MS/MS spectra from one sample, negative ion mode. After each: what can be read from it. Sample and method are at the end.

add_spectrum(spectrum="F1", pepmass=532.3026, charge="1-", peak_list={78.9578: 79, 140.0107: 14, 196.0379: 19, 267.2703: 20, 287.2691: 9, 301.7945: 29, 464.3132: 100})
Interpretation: Tentatively the lipid LPE O-18:1 (C23H48NO6P, [M-H+HCOONa]-). This ion alone may not settle the call. RT = 2.9 min CE 40.
Assigned peaks: 464.3132 C23H47NO6P- loss of CHNaO2

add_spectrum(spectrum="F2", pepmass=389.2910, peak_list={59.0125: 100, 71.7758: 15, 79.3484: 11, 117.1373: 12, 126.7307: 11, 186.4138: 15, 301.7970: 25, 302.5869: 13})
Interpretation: Best ion formula, uncertain: C21H41O6-. A better scan would help confirm this. Some main peaks are unassigned, so the spectrum may be mixed. RT = 2.9 min CE 40.

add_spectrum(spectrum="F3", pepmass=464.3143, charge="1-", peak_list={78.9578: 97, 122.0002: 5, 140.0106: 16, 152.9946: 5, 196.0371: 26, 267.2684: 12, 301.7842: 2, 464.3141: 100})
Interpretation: Composition C23H47NO6P-; not identified further. A better scan would help confirm this. RT = 2.9 min CE 40.

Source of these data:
Organism or sample type: Homo sapiens; Rickettsia parkeri
Instrument: Thermo Q Exactive HF hybrid Orbitrap
Strain: A549
Treatment: Rickettsia parkeri infection
Material: A549 cells
Time: 4 days
Study: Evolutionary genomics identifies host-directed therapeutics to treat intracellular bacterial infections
